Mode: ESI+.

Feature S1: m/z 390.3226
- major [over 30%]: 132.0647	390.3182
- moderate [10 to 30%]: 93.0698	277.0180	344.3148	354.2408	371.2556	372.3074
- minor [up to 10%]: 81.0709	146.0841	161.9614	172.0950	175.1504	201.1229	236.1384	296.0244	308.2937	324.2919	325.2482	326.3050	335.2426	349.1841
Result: Mass differences fit CH2O2 + H2O to 326.3050. Fragments with one fitting formula: 132.0647 C5H10NO3+, 93.0698 C7H9+. No formula scored well. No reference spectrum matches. RT = 329 s

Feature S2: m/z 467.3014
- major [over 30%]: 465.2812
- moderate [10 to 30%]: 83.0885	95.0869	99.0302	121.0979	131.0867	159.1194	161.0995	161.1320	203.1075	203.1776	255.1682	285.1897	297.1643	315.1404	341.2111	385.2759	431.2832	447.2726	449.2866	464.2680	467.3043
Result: Fragments: 449.2866 C26H41O6+, 203.1075 C13H15O2+, 161.1320 C12H17+. Best ion formula, uncertain: C26H43O7+. RT = 274 s

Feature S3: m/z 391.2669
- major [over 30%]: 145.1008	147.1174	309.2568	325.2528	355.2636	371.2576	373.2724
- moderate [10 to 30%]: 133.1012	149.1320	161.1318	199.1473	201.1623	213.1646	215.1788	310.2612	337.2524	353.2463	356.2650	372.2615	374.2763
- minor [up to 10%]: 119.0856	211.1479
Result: Fragments with one fitting formula: 161.1318 C12H17+, 149.1320 C11H17+, 147.1174 C11H15+, 145.1008 C11H13+, 119.0856 C9H11+. No formula scored well. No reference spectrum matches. RT = 304 s

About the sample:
Organism or sample type: Homo sapiens
Mass spectrometer: maXis impact HD
Method: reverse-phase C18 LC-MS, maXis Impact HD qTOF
Extract: 90% ethanol-water
Material: stool (fecal swab)
Title: American Gut Phase 1 - Metabolomics
Keywords: human, stool, fecal, metabolome
Accession: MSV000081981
